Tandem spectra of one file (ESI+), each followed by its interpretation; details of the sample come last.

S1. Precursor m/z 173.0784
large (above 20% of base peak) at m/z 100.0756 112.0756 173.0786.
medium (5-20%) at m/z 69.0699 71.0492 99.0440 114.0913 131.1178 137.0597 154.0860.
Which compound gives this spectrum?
Low-mass fragments fit 100.0756 C5H10NO+, 99.0440 C5H7O2+. RT = 0.5 min

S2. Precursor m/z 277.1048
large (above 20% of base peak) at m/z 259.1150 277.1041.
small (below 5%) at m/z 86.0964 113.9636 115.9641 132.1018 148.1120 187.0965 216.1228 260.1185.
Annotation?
Ion formula C10H22KO6+; adduct and structure open. Another ion of the same compound would help confirm this. RT = 0.6 min

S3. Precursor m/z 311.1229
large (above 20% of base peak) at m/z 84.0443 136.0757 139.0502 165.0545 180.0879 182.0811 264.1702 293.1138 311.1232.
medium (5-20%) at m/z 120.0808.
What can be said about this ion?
Neutral losses: C5H7NO3 to 182.0811. Assigned ions: 293.1138 C14H17N2O5+, 182.0811 C9H12NO3+, 165.0545 C9H9O3+, 139.0502 C6H7N2O2+, 136.0757 C8H10NO+, 84.0443 C4H6NO+. Likely Glutamyltyrosine, NC(CCC(=O)NC(Cc1ccc(O)cc1)C(=O)O)C(=O)O (C14H18N2O6, [M+H]+). Class: Carboxylic acids and derivatives. RT = 0.5 min.
Structure candidates for C14H18N2O6 [M+H]+, most likely first: Glutamyltyrosine, NC(CCC(=O)NC(Cc1ccc(O)cc1)C(=O)O)C(=O)O: 0.87 | something else: 0.13

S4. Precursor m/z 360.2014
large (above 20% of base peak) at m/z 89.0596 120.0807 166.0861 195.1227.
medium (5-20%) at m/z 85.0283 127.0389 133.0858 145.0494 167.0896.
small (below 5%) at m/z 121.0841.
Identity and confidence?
Ranked ion formulas (unconfirmed): C17H30NO7+ (91% of fragment height). Under C17H30NO7+: fragment formulas: 195.1227 C8H19O5+, 166.0861 C9H12NO2+, 145.0494 C6H9O4+, 127.0389 C6H7O3+, 89.0596 C4H9O2+, 85.0283 C4H5O2+. RT = 0.5 min

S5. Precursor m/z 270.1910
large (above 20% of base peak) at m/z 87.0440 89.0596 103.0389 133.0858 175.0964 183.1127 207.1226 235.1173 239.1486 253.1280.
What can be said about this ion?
Neutral losses: CH5N to 239.1486. Tentatively 2,5,8,11,14-Pentaoxahexadecan-16-ol, COCCOCCOCCOCCOCCO (C11H24O6, [M+NH4]+). Another ion of the same compound would help confirm this. RT = 0.6 min

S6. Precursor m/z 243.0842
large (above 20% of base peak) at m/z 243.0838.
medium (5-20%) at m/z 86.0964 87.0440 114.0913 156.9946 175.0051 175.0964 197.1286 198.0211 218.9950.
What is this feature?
Low-mass fragments fit 87.0440 C4H7O2+. RT = 0.7 min

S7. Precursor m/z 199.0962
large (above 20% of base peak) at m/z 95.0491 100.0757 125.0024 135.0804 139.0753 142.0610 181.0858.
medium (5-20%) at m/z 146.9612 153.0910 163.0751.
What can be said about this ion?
Neutral losses: H2O to 181.0858, CH2O2 to 153.0910, C2H4O2 to 139.0753, CH2O2 + H2O to 135.0804. Ion formula C10H15O4+; adduct and structure open. A better scan would help confirm this. RT = 0.6 min

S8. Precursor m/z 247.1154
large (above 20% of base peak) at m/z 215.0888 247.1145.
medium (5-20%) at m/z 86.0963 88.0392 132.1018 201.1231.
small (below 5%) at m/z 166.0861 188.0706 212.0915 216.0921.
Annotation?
Neutral losses: CH4O to 215.0888. Low-mass fragments fit 88.0392 C3H6NO2+, 86.0963 C5H12N+. RT = 0.6 min

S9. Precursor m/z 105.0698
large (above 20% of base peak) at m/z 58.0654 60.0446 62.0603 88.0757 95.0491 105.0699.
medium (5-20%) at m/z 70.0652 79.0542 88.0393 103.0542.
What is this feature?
Low-mass fragments fit 103.0542 C8H7+, 79.0542 C6H7+. RT = 0.6 min

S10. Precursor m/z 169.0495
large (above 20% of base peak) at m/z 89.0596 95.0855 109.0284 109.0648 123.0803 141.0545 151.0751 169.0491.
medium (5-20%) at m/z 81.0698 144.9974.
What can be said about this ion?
Neutral losses: CO to 141.0545, C2H4O2 to 109.0284. Low-mass fragments fit 141.0545 C7H9O3+, 109.0648 C7H9O+, 109.0284 C6H5O2+, 89.0596 C4H9O2+, 81.0698 C6H9+. Often a marker: 89.0596 (polyethylene glycol unit); isomers are possible. RT = 0.6 min

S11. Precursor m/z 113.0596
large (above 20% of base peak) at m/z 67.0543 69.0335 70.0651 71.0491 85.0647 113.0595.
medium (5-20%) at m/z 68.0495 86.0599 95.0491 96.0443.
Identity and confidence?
Neutral losses: H2O to 95.0491, CO to 85.0647, C2H2O to 71.0491, CH2O2 to 67.0543. Low-mass fragments fit 95.0491 C6H7O+, 85.0647 C5H9O+, 71.0491 C4H7O+, 69.0335 C4H5O+, 68.0495 C4H6N+, 67.0543 C5H7+. RT = 0.5 min

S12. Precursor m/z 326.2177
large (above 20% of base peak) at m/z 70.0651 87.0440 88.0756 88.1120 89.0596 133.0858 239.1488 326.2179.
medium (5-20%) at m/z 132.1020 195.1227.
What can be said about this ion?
Low-mass fragments fit 132.1020 C6H14NO2+, 89.0596 C4H9O2+, 88.1120 C5H14N+, 88.0756 C4H10NO+, 87.0440 C4H7O2+, 70.0651 C4H8N+. Often a marker: 89.0596 (polyethylene glycol unit), 70.0651 (proline immonium); isomers are possible. Ranked ion formulas (unconfirmed): C14H32NO7+ (82% of fragment height). RT = 0.6 min

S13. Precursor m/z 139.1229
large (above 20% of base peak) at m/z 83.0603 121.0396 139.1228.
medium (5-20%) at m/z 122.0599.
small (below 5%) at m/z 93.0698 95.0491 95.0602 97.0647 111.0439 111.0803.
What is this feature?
Neutral losses: C4H8 to 83.0603. Best ion formula, uncertain: C8H15N2+. RT = 0.5 min

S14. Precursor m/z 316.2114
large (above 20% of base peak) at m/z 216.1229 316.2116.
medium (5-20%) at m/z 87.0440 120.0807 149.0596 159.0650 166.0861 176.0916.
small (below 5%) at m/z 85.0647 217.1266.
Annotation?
Assigned ions: 216.1229 C10H18NO4+, 176.0916 C7H14NO4+, 166.0861 C9H12NO2+, 159.0650 C7H11O4+. Tentatively COC(=O)CCC(=O)OCCN1C(C)(C)CC(O)CC1(C)C (C16H29NO5, [M+H]+). RT = 0.5 min.
Structure candidates for C16H29NO5 [M+H]+, most likely first: COC(=O)CCC(=O)OCCN1C(C)(C)CC(O)CC1(C)C: 0.62 | C=C(CC(=O)OC)OOCCN1C(C)(C)CC(O)CC1(C)C: 0.06 | COC(=O)CCC(=O)OCCN1C(C)(C)CCC(O)C1(C)C: 0.03 | something else: 0.29

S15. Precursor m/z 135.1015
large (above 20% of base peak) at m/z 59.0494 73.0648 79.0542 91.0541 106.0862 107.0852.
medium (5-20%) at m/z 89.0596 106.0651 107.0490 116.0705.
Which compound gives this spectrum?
Neutral losses: C2H6O to 89.0596. Fragments: 73.0648 C4H9O+, 59.0494 C3H7O+. C6H15O3+; most likely C6H14O3 as [M+H]+. No structure assigned. RT = 0.7 min

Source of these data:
Source given for the study: built environment
Instrument: Q Exactive
Method: C18 positive ESI Q Exactive Plus
Surface location: elevatorFloor
Material: linoleum surface swab
Setting: research building
Extract: 50% ethanol
Dataset: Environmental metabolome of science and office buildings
